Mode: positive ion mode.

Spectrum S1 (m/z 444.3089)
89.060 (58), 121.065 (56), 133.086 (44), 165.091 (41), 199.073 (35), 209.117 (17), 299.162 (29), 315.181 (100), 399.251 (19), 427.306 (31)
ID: Ion formula probably C20H47NO7P+. This scan alone may not settle the call. Retention time: 10.5 min.
Assigned peaks: 399.251 = C18H40O7P+ (C2H7N lost); 299.162 = C12H28O6P+; 209.117 = C12H17O3+; 199.073 = C6H16O5P+; 165.091 = C10H13O2+; 133.086 = C6H13O3+; 121.065 = C8H9O+; 89.060 = C4H9O2+

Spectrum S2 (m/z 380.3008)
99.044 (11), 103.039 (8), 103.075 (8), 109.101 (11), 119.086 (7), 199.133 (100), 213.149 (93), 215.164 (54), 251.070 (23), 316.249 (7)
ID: Likely formula C19H38O6 ([M+NH4]+, ion C19H42NO6+). Much of the strong signal is not assigned to this ion. Retention time: 10.5 min.

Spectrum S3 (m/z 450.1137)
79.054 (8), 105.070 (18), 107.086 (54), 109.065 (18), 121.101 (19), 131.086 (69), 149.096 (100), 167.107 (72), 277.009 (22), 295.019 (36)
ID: Fragments with one fitting formula: 167.107 C10H15O2+, 149.096 C10H13O+, 131.086 C10H11+, 121.101 C9H13+, 109.065 C7H9O+, 107.086 C8H11+, 105.070 C8H9+, 79.054 C6H7+. Ranked ion formulas (unconfirmed): C28H17FNO4+ (95% of fragment height); C22H25ClNO5S+ (100% of fragment height). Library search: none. Retention time: 10.5 min.

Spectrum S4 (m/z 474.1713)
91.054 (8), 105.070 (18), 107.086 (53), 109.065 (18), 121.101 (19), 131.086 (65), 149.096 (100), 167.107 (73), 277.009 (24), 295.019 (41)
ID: Fragments with one fitting formula: 167.107 C10H15O2+, 149.096 C10H13O+, 131.086 C10H11+, 121.101 C9H13+, 109.065 C7H9O+, 107.086 C8H11+, 105.070 C8H9+, 91.054 C7H7+. No formula scored well. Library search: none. Retention time: 10.5 min.

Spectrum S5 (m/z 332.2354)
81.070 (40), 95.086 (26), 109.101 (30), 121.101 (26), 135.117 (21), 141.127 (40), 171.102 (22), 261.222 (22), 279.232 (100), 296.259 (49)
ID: Losses from the precursor: HCl to 296.259. Fragments with one fitting formula: 141.127 C9H17O+, 135.117 C10H15+, 121.101 C9H13+, 109.101 C8H13+, 95.086 C7H11+, 81.070 C6H9+. No formula scored well. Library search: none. Retention time: 10.5 min.

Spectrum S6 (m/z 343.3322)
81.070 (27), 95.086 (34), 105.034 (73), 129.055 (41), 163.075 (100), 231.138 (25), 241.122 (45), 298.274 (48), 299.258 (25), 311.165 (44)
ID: Ion formula probably C20H43N2O2+. This spectrum alone may not be enough to confirm it. Retention time: 10.6 min.

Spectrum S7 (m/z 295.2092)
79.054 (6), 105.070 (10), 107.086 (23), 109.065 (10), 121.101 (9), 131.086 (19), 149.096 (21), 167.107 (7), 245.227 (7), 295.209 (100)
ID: Fragments with one fitting formula: 149.096 C10H13O+, 121.101 C9H13+, 109.065 C7H9O+, 107.086 C8H11+, 105.070 C8H9+, 79.054 C6H7+. Ranked ion formulas (unconfirmed): C18H31OS+ (95% of fragment height). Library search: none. Retention time: 10.6 min.

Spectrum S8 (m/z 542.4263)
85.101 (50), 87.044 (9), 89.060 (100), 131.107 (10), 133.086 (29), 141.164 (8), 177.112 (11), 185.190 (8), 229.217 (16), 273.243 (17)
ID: Tentatively CCCCCCCCCCCOCCOCCOCCOCCOCCOCCOCCOCCO or a related isomer (C27H56O9, [M+NH4]+). Class: Organooxygen compounds. Retention time: 10.6 min.
Assigned peaks: 273.243 = C16H33O3+; 229.217 = C14H29O2+; 185.190 = C12H25O+; 177.112 = C8H17O4+; 141.164 = C10H21+; 133.086 = C6H13O3+; 131.107 = C7H15O2+; 89.060 = C4H9O2+; 87.044 = C4H7O2+; 85.101 = C6H13+

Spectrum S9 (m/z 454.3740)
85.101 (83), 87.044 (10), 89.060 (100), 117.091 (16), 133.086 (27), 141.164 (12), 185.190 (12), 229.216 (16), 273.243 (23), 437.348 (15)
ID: Tentatively CCCCCCCCCCCOCCOCCOCCOCCOCCOCCO or a related isomer (C23H48O7, [M+NH4]+). Retention time: 10.6 min.
Assigned peaks: 437.348 = C23H49O7+ (NH3 lost); 229.216 = C14H29O2+; 185.190 = C12H25O+; 141.164 = C10H21+; 133.086 = C6H13O3+; 117.091 = C6H13O2+; 89.060 = C4H9O2+; 87.044 = C4H7O2+; 85.101 = C6H13+

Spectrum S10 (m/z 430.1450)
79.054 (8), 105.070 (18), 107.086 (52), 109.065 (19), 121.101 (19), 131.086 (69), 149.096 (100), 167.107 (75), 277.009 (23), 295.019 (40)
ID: Fragments with one fitting formula: 167.107 C10H15O2+, 149.096 C10H13O+, 131.086 C10H11+, 121.101 C9H13+, 109.065 C7H9O+, 107.086 C8H11+, 105.070 C8H9+, 79.054 C6H7+. Ranked ion formulas (unconfirmed): C29H20NO3+ (81% of fragment height). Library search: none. Retention time: 10.6 min.

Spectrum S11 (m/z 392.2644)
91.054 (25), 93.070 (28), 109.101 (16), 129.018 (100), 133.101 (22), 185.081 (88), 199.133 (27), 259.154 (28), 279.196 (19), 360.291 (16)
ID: Ion formula probably C19H38NO7+. Retention time: 10.6 min.
Assigned peaks: 279.196 = C17H27O3+; 259.154 = C13H23O5+; 199.133 = C11H19O3+; 185.081 = C9H13O4+; 133.101 = C10H13+; 129.018 = C5H5O4+; 109.101 = C8H13+; 93.070 = C7H9+; 91.054 = C7H7+

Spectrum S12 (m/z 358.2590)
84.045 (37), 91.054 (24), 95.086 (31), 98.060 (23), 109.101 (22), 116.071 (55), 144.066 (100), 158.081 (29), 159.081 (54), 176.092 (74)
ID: Tentatively 5-methoxy-5-oxo-2-(tridecanoylamino)pentanoic acid, CCCCCCCCCCCCC(=O)NC(CCC(=O)OC)C(=O)O or a related isomer (C19H35NO5, [M+H]+). Class: Carboxylic acids and derivatives. Retention time: 10.6 min.
Assigned peaks: 176.092 = C7H14NO4+; 159.081 = C11H11O+; 158.081 = C7H12NO3+; 144.066 = C6H10NO3+; 116.071 = C5H10NO2+; 109.101 = C8H13+; 98.060 = C5H8NO+; 95.086 = C7H11+; 91.054 = C7H7+; 84.045 = C4H6NO+

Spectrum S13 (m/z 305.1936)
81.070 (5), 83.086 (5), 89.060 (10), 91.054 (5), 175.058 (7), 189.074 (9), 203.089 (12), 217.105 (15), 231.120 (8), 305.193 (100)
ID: Fragments with one fitting formula: 91.054 C7H7+, 89.060 C4H9O2+, 83.086 C6H11+, 81.070 C6H9+. No formula scored well. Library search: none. Retention time: 10.6 min.

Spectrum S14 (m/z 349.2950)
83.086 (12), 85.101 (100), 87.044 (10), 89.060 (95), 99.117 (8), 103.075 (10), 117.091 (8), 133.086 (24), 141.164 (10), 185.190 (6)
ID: Likely formula C19H40O5 ([M+H]+, ion C19H41O5+). Class: Organooxygen compounds. Retention time: 10.7 min.
Assigned peaks: 185.190 = C12H25O+; 141.164 = C10H21+; 117.091 = C6H13O2+; 103.075 = C5H11O2+; 99.117 = C7H15+; 87.044 = C4H7O2+; 85.101 = C6H13+; 83.086 = C6H11+
Ranked candidates for C19H40O5 [M+H]+: CCCCCCCCCCOCCOCCOCCOCC(C)O (in silico) (8%); CCCCCCCCCCOCC(C)OCCOCCOCCO (in silico) (3%); CCCCCCCCCCOCCOCCOCCOCCCO (in silico) (3%); other (86%)

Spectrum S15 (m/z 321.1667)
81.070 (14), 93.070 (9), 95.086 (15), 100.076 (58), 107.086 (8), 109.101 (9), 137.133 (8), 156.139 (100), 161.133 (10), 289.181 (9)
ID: Ion formula probably C16H26NaO5+. This ion alone may not settle the call. Much of the strong signal is not assigned to this ion. Retention time: 10.7 min.

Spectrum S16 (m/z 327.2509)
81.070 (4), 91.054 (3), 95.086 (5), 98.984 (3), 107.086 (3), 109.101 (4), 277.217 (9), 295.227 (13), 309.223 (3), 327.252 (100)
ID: Likely formula C17H36O4 ([M+Na]+, ion C17H36NaO4+). Class: Organooxygen compounds. This ion alone may not settle the call. Retention time: 10.7 min.
Assigned peaks: 327.252 = C17H36NaO4+ precursor; 109.101 = C8H13+; 107.086 = C8H11+; 95.086 = C7H11+; 91.054 = C7H7+; 81.070 = C6H9+

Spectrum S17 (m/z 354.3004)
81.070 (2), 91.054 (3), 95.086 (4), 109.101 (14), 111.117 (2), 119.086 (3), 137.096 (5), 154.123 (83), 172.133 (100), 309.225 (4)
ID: Tentatively 2-[1-[(dodecanoylamino)methyl]cyclohexyl]acetic acid, CCCCCCCCCCCC(=O)NCC1(CC(=O)O)CCCCC1 or a related isomer (C21H39NO3, [M+H]+). Retention time: 10.7 min.
Assigned peaks: 172.133 = C9H18NO2+; 154.123 = C9H16NO+; 137.096 = C9H13O+; 109.101 = C8H13+; 95.086 = C7H11+
Ranked candidates for C21H39NO3 [M+H]+: 2-[1-[(dodecanoylamino)methyl]cyclohexyl]acetic acid, CCCCCCCCCCCC(=O)NCC1(CC(=O)O)CCCCC1 (50%); other (50%)

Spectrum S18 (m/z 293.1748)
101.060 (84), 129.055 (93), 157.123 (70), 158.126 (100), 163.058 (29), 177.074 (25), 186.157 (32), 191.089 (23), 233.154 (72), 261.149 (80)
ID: Ion formula probably C17H25O4+. This scan alone may not settle the call. Retention time: 10.7 min.
Assigned peaks: 261.149 = C16H21O3+ (CH4O lost); 233.154 = C15H21O2+ (C2H4O2 lost); 157.123 = C9H17O2+; 129.055 = C6H9O3+; 101.060 = C5H9O2+

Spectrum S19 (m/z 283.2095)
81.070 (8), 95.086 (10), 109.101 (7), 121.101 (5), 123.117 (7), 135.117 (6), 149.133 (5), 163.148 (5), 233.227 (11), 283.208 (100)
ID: Ion formula probably C17H31OS+. Retention time: 10.7 min.
Assigned peaks: 283.208 = C17H31OS+ precursor; 233.227 = C17H29+ (H2OS lost); 163.148 = C12H19+; 149.133 = C11H17+; 135.117 = C10H15+; 123.117 = C9H15+; 121.101 = C9H13+; 109.101 = C8H13+; 95.086 = C7H11+; 81.070 = C6H9+

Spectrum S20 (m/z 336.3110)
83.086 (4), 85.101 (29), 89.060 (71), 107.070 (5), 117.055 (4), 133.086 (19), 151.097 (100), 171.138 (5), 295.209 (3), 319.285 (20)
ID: Likely Triethylene Glycol Monododecyl Ether, CCCCCCCCCCCCOCCOCCOCCO or a close isomer (C18H38O4, [M+NH4]+). Retention time: 10.7 min.
Assigned peaks: 319.285 = C18H39O4+ (NH3 lost); 171.138 = C10H19O2+; 151.097 = C6H15O4+; 107.070 = C4H11O3+; 85.101 = C6H13+; 83.086 = C6H11+
Ranked candidates for C18H38O4 [M+NH4]+: Triethylene Glycol Monododecyl Ether, CCCCCCCCCCCCOCCOCCOCCO (72%); 2-[2-[2-(10-methylundecoxy)ethoxy]ethoxy]ethanol, CC(C)CCCCCCCCCOCCOCCOCCO (6%); 2-[2-[2-(3-methylundecoxy)ethoxy]ethoxy]ethanol, CCCCCCCCC(C)CCOCCOCCOCCO (5%); 2-[2-[2-(9-methylundecoxy)ethoxy]ethoxy]ethanol, CCC(C)CCCCCCCCOCCOCCOCCO (4%); 2-[2-[2-(5-methylundecoxy)ethoxy]ethoxy]ethanol, CCCCCCC(C)CCCCOCCOCCOCCO (3%); other (10%)

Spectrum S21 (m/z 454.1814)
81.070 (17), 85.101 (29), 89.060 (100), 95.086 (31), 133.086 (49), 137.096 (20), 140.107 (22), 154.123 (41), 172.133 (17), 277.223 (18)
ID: Fragments with one fitting formula: 172.133 C9H18NO2+, 154.123 C9H16NO+, 140.107 C8H14NO+, 137.096 C9H13O+, 133.086 C6H13O3+, 95.086 C7H11+, 89.060 C4H9O2+, 85.101 C6H13+, 81.070 C6H9+. No formula scored well. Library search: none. Retention time: 10.7 min.

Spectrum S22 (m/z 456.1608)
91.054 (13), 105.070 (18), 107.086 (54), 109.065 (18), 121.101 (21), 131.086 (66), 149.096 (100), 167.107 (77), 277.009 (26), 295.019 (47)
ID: Fragments with one fitting formula: 167.107 C10H15O2+, 149.096 C10H13O+, 131.086 C10H11+, 121.101 C9H13+, 109.065 C7H9O+, 107.086 C8H11+, 105.070 C8H9+, 91.054 C7H7+. Ranked ion formulas (unconfirmed): C28H23FNO4+ (89% of fragment height); C19H26N3O10+ (89% of fragment height). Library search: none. Retention time: 10.8 min.

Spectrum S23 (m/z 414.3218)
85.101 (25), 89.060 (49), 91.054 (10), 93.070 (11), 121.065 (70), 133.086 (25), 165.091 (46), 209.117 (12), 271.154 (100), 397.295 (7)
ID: Likely formula C23H40O5 ([M+NH4]+, ion C23H44NO5+). Retention time: 10.8 min.
Assigned peaks: 397.295 = C23H41O5+ (NH3 lost); 271.154 = C14H23O5+; 209.117 = C12H17O3+; 165.091 = C10H13O2+; 121.065 = C8H9O+; 93.070 = C7H9+; 91.054 = C7H7+; 85.101 = C6H13+
Ranked candidates for C23H40O5 [M+NH4]+: CCCCCCC(C)(C)c1ccc(OCCOCCOCCOCCO)cc1 (30%); other (70%)

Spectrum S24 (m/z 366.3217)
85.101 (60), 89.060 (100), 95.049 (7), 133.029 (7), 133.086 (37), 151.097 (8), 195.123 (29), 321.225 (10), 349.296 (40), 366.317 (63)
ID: Losses from the precursor: NH3 to 349.296. Fragments with one fitting formula: 151.097 C6H15O4+, 133.086 C6H13O3+, 95.049 C6H7O+, 89.060 C4H9O2+, 85.101 C6H13+. No formula scored well. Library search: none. Retention time: 10.8 min.

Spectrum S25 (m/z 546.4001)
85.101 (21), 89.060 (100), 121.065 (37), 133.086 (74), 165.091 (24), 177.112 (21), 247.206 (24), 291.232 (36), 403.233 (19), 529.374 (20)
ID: Tentatively CCCCCCCCCc1ccc(OCCOCCOCCOCCOCCOCCOCCO)cc1 or a related isomer (C29H52O8, [M+NH4]+). Retention time: 10.8 min.
Assigned peaks: 529.374 = C29H53O8+ (NH3 lost); 403.233 = C20H35O8+; 291.232 = C19H31O2+; 247.206 = C17H27O+; 165.091 = C10H13O2+; 121.065 = C8H9O+; 85.101 = C6H13+
Ranked candidates for C29H52O8 [M+NH4]+: CCCCCCCCCc1ccc(OCCOCCOCCOCCOCCOCCOCCO)cc1 (22%); CCCCCCC(C)(C)c1ccc(OCCOCCOCCOCCOCCOCCOCCO)cc1 (18%); other (60%)

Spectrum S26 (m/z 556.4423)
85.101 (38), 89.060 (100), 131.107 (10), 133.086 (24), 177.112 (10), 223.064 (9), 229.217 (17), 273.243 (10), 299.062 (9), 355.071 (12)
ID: Tentatively Octaethylene glycol monododecyl ether, CCCCCCCCCCCCOCCOCCOCCOCCOCCOCCOCCOCCO or a related isomer (C28H58O9, [M+NH4]+). Retention time: 10.8 min.
Assigned peaks: 273.243 = C16H33O3+; 229.217 = C14H29O2+; 177.112 = C8H17O4+; 133.086 = C6H13O3+; 131.107 = C7H15O2+; 89.060 = C4H9O2+; 85.101 = C6H13+

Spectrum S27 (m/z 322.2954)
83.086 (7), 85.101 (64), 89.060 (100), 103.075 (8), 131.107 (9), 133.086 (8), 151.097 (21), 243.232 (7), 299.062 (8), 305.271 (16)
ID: Tentatively 2-[2-(2-undecoxyethoxy)ethoxy]ethanol, CCCCCCCCCCCOCCOCCOCCO or a related isomer (C17H36O4, [M+NH4]+). Retention time: 10.8 min.
Assigned peaks: 243.232 = C15H31O2+ (C2H9NO2 lost); 151.097 = C6H15O4+; 131.107 = C7H15O2+; 103.075 = C5H11O2+; 85.101 = C6H13+; 83.086 = C6H11+
Ranked candidates for C17H36O4 [M+NH4]+: 2-[2-(2-undecoxyethoxy)ethoxy]ethanol, CCCCCCCCCCCOCCOCCOCCO (22%); 2-[2-[2-(4-methyldecoxy)ethoxy]ethoxy]ethanol, CCCCCCC(C)CCCOCCOCCOCCO (4%); other (74%)

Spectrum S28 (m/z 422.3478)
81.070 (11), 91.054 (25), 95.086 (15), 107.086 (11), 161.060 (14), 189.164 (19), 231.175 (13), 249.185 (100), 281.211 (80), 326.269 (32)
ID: Ion formula probably C22H48NO6+. This scan alone may not settle the call. Retention time: 10.8 min.

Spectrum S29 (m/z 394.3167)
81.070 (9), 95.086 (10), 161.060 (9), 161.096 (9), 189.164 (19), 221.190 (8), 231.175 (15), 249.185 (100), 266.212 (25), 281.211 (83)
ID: Ion formula probably C20H44NO6+. This scan alone may not settle the call. Much of the strong signal is not assigned to this ion. Retention time: 10.8 min.

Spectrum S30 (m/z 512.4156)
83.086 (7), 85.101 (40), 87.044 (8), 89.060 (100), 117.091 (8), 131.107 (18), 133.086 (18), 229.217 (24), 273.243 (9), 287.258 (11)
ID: Tentatively Dodecylheptaglycol, CCCCCCCCCCCCOCCOCCOCCOCCOCCOCCOCCO or a related isomer (C26H54O8, [M+NH4]+). Retention time: 10.8 min.
Assigned peaks: 273.243 = C16H33O3+; 229.217 = C14H29O2+; 133.086 = C6H13O3+; 131.107 = C7H15O2+; 117.091 = C6H13O2+; 89.060 = C4H9O2+; 87.044 = C4H7O2+; 85.101 = C6H13+; 83.086 = C6H11+

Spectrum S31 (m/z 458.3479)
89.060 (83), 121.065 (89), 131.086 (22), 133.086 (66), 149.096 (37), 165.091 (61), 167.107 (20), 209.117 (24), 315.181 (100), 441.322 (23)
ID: Tentatively CCCCCCCCCc1ccc(OCCOCCOCCOCCOCCO)cc1 or a related isomer (C25H44O6, [M+NH4]+). Class: Benzene and substituted derivatives. Retention time: 10.8 min.
Assigned peaks: 441.322 = C25H45O6+ (NH3 lost); 315.181 = C16H27O6+; 209.117 = C12H17O3+; 167.107 = C10H15O2+; 165.091 = C10H13O2+; 149.096 = C10H13O+; 131.086 = C10H11+; 121.065 = C8H9O+
Ranked candidates for C25H44O6 [M+NH4]+: CCCCCCC(C)(C)c1ccc(OCCOCCOCCOCCOCCO)cc1 (28%); CCCCCCCCCc1ccc(OCCOCCOCCOCCOCCO)cc1 (14%); other (58%)

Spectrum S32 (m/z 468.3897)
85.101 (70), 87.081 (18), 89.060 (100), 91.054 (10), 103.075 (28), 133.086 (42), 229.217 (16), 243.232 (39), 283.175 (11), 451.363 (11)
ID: Tentatively Hexaethylene glycol monododecyl ether, CCCCCCCCCCCCOCCOCCOCCOCCOCCOCCO or a related isomer (C24H50O7, [M+NH4]+). Retention time: 10.9 min.
Assigned peaks: 451.363 = C24H51O7+ (NH3 lost); 283.175 = C12H27O7+; 243.232 = C15H31O2+; 229.217 = C14H29O2+; 103.075 = C5H11O2+; 91.054 = C7H7+; 87.081 = C5H11O+; 85.101 = C6H13+

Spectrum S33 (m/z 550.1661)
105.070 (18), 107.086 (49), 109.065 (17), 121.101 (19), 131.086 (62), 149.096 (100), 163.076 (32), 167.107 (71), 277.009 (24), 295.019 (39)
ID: Fragments with one fitting formula: 167.107 C10H15O2+, 149.096 C10H13O+, 131.086 C10H11+, 121.101 C9H13+, 109.065 C7H9O+, 107.086 C8H11+, 105.070 C8H9+. No formula scored well. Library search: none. Retention time: 10.9 min.

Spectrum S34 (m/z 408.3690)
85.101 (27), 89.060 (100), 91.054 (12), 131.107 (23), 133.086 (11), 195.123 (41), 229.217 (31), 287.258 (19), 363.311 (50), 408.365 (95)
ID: Losses from the precursor: C2H7N to 363.311. Fragments with one fitting formula: 133.086 C6H13O3+, 131.107 C7H15O2+, 91.054 C7H7+, 89.060 C4H9O2+, 85.101 C6H13+. No formula scored well. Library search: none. Retention time: 10.9 min.

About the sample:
Source given for the study: environmental samples
Instrument: Q Exactive
Preparation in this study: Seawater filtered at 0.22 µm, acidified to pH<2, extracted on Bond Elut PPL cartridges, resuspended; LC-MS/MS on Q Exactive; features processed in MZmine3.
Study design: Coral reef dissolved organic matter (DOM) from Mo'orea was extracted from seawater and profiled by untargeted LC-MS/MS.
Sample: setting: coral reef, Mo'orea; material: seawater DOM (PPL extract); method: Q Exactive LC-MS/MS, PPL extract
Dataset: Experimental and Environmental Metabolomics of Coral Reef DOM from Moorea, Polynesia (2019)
